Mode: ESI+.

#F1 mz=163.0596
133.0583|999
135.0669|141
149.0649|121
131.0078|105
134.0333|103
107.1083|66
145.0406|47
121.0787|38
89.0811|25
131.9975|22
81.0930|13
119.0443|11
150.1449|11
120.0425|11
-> Ion formula probably C6H11O5+. A better scan would help confirm this. Much of the strong signal is not assigned to this ion. Elutes at 10.8 min.

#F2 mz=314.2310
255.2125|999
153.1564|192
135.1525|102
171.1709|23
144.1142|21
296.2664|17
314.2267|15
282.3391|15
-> Ion formula probably C17H32NO4+. A better scan would help confirm this. Much of the strong signal is not assigned to this ion. Elutes at 10.8 min.

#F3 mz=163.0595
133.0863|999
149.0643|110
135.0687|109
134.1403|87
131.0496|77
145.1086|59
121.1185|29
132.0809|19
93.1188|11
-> Ion formula probably C6H11O5+. A better scan would help confirm this. Much of the strong signal is not assigned to this ion. Elutes at 10.8 min.

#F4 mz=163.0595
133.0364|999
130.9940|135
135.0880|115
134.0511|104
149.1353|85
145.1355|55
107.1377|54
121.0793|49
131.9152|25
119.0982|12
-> Ion formula probably C6H11O5+. A better scan would help confirm this. Much of the strong signal is not assigned to this ion. Elutes at 10.8 min.

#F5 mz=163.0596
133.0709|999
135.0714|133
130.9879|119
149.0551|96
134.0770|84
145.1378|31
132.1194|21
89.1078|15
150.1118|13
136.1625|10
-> Ion formula probably C6H11O5+. A better scan would help confirm this. Much of the strong signal is not assigned to this ion. Elutes at 10.7 min.

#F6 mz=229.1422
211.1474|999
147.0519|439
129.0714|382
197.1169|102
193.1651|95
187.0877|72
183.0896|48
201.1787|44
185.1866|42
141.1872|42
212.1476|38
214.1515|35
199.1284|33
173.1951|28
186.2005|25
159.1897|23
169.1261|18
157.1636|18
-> Ion formula probably C12H21O4+. A better scan would help confirm this. Much of the strong signal is not assigned to this ion. Elutes at 10.8 min.

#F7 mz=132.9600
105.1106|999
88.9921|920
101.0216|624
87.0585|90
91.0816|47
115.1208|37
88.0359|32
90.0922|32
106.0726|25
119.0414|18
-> Reads as inorganic or metal-containing ion. A better scan would help confirm this. Elutes at 10.8 min.

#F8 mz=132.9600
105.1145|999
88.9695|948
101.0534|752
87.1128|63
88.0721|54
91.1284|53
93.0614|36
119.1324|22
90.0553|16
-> Reads as inorganic or metal-containing ion. A better scan would help confirm this. Elutes at 10.8 min.

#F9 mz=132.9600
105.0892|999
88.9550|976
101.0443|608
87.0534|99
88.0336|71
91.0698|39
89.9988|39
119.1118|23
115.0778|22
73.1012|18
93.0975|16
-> Reads as inorganic or metal-containing ion. A better scan would help confirm this. Elutes at 10.8 min.

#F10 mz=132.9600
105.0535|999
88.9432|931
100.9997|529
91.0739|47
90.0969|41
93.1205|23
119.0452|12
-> Reads as inorganic or metal-containing ion. A better scan would help confirm this. Elutes at 10.7 min.

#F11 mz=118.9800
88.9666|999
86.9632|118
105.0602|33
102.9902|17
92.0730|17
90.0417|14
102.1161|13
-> Reads as inorganic or metal-containing ion. A better scan would help confirm this. Elutes at 10.8 min.

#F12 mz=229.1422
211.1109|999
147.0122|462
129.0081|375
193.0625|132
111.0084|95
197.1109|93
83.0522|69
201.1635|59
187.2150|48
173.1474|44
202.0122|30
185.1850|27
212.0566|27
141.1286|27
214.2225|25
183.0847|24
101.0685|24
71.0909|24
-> Ion formula C12H21O4+; adduct and structure open. A better scan would help confirm this. Much of the strong signal is not assigned to this ion. Elutes at 10.8 min.

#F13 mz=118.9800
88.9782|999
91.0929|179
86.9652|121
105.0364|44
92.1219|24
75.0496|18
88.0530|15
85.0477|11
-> Reads as inorganic or metal-containing ion. A better scan would help confirm this. Elutes at 10.8 min.

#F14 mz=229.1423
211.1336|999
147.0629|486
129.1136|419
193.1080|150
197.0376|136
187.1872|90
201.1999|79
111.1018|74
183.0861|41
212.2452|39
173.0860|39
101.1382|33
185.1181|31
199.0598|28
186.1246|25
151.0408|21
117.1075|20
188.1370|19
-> Likely formula C12H20O4 ([M+H]+, ion C12H21O4+). Elutes at 10.8 min.

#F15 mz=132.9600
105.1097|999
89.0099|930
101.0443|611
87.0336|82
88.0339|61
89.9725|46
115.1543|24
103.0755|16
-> Reads as inorganic or metal-containing ion. A better scan would help confirm this. Elutes at 10.8 min.

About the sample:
Instrument: LTQ Orbitrap Velos (Thermo Scientific)
Study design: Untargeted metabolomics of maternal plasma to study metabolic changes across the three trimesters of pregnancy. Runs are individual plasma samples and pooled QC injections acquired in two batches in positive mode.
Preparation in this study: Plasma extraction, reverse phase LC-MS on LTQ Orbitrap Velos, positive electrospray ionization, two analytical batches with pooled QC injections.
Run type: pooled QC
Project: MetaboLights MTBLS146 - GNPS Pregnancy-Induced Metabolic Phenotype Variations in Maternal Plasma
